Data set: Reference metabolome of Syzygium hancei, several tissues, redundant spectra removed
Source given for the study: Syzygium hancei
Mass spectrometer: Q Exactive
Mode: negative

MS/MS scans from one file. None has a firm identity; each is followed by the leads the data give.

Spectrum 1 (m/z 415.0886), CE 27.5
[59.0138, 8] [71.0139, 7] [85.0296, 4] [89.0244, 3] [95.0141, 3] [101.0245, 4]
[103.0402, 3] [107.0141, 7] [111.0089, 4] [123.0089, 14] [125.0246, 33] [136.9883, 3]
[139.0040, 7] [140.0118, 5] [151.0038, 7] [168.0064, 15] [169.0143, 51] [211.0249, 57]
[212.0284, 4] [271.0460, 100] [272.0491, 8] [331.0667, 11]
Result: [M-H]- of C17H20O12; a weak lead is CC(=COC1OC(COC(=O)c2cc(O)c(O)c(O)c2)C(O)C(O)C1O)C(=O)O or something close to it. Likely class: Benzene and substituted derivatives. (p = 0.51).
Possible structures for C17H20O12 [M-H]- (probability): CC(=COC1OC(COC(=O)c2cc(O)c(O)c(O)c2)C(O)C(O)C1O)C(=O)O: 0.12; O=C1CC(OC2OC(COC(=O)c3cc(O)c(O)c(O)c3)C(O)C(O)C2O)CO1 (in silico): 0.05; none of these: 0.83
Fragment ions: m/z 331.0667 C13H15O10-; m/z 271.0460 C11H11O8-; m/z 211.0249 C9H7O6-; m/z 169.0143 C7H5O5-; m/z 168.0064 C7H4O5-•; m/z 125.0246 C6H5O3-; m/z 71.0139 C3H3O2-; m/z 59.0138 C2H3O2-

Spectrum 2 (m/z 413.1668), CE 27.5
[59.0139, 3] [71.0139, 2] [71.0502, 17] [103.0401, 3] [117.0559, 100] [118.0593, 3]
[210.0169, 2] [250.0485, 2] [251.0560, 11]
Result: Ranked ion formulas (unconfirmed): C16H29O12- (74% of fragment height). If C16H29O12-: assigned ions: 117.0559 C5H9O3-, 71.0502 C4H7O-. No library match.

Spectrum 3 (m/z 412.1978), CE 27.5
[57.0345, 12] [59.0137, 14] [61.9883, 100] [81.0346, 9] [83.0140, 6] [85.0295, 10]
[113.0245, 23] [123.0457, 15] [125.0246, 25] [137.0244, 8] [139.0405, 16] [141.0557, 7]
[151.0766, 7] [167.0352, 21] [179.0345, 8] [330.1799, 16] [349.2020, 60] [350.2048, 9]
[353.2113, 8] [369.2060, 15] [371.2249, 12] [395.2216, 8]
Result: Best ion formula, uncertain: C20H30NO8-. (p = 0.80).
Fragment ions: m/z 179.0345 C9H7O4-; m/z 167.0352 C8H7O4-; m/z 151.0766 C9H11O2-; m/z 141.0557 C7H9O3-; m/z 139.0405 C7H7O3-; m/z 137.0244 C7H5O3-; m/z 125.0246 C6H5O3-; m/z 123.0457 C7H7O2-; m/z 113.0245 C5H5O3-; m/z 85.0295 C4H5O2-; m/z 83.0140 C4H3O2-; m/z 81.0346 C5H5O-; m/z 59.0137 C2H3O2-; m/z 57.0345 C3H5O-

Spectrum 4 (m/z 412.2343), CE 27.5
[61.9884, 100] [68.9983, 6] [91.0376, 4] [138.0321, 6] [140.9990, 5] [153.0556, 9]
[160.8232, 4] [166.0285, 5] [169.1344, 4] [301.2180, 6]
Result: Best ion formula, uncertain: C21H34NO7-. (p = 0.69).
Fragment ions: m/z 301.2180 C20H29O2-; m/z 153.0556 C8H9O3-; m/z 68.9983 C3HO2-

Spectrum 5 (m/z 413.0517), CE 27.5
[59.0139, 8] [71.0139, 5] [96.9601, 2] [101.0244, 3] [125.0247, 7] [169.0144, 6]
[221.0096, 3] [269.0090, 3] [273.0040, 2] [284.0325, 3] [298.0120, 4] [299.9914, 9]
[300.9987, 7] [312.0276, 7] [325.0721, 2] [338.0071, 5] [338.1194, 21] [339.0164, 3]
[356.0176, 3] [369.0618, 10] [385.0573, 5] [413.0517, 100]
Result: Best ion formula, uncertain: C20H13O10-. (p = 0.61).
Fragment ions: m/z 413.0517 C20H13O10- precursor; m/z 385.0573 C19H13O9-; m/z 369.0618 C19H13O8-; m/z 325.0721 C18H13O6-; m/z 284.0325 C15H8O6-•; m/z 169.0144 C7H5O5-; m/z 125.0247 C6H5O3-; m/z 101.0244 C4H5O3-; m/z 71.0139 C3H3O2-; m/z 59.0139 C2H3O2-

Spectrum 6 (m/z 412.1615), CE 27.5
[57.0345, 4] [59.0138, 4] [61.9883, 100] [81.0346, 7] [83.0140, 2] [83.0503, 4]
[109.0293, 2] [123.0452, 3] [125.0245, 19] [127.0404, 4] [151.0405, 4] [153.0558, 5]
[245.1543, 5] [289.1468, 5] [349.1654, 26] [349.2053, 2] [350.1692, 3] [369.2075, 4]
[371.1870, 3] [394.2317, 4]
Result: Best ion formula, uncertain: C19H26NO9-. (p = 0.66).
Fragment ions: m/z 245.1543 C16H21O2-; m/z 153.0558 C8H9O3-; m/z 151.0405 C8H7O3-; m/z 127.0404 C6H7O3-; m/z 125.0245 C6H5O3-; m/z 81.0346 C5H5O-; m/z 59.0138 C2H3O2-

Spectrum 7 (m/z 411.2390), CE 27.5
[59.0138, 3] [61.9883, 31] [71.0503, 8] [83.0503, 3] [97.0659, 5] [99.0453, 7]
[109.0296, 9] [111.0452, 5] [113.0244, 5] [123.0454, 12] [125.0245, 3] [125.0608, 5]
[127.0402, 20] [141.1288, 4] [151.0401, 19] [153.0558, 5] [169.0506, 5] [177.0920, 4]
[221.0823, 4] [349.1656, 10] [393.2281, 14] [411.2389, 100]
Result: The ion is C22H35O7-. (p = 1.00).
Fragment ions: m/z 411.2389 C22H35O7- precursor; m/z 393.2281 C22H33O6-; m/z 349.1656 C19H25O6-; m/z 221.0823 C12H13O4-; m/z 177.0920 C11H13O2-; m/z 169.0506 C8H9O4-; m/z 153.0558 C8H9O3-; m/z 151.0401 C8H7O3-; m/z 141.1288 C9H17O-; m/z 127.0402 C6H7O3-; m/z 125.0608 C7H9O2-; m/z 125.0245 C6H5O3-; m/z 123.0454 C7H7O2-; m/z 113.0244 C5H5O3-; m/z 111.0452 C6H7O2-; m/z 109.0296 C6H5O2-; m/z 99.0453 C5H7O2-; m/z 97.0659 C6H9O-; m/z 83.0503 C5H7O-; m/z 71.0503 C4H7O-; m/z 59.0138 C2H3O2-

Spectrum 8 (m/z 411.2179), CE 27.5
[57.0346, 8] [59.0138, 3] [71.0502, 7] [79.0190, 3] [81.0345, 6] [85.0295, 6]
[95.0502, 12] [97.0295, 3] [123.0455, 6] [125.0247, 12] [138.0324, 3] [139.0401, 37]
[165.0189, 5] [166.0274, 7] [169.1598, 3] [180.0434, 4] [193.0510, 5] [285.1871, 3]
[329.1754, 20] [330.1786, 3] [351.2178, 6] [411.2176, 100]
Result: C25H31O5-; most likely C25H32O5 as [M-H]-. No structure assigned. (p = 0.83).
Fragment ions: m/z 411.2176 C25H31O5- precursor; m/z 285.1871 C19H25O2-; m/z 193.0510 C10H9O4-; m/z 180.0434 C9H8O4-•; m/z 169.1598 C11H21O-; m/z 166.0274 C8H6O4-•; m/z 165.0189 C8H5O4-; m/z 139.0401 C7H7O3-; m/z 125.0247 C6H5O3-; m/z 123.0455 C7H7O2-; m/z 97.0295 C5H5O2-; m/z 95.0502 C6H7O-; m/z 85.0295 C4H5O2-; m/z 81.0345 C5H5O-; m/z 79.0190 C5H3O-; m/z 71.0502 C4H7O-; m/z 59.0138 C2H3O2-; m/z 57.0346 C3H5O-
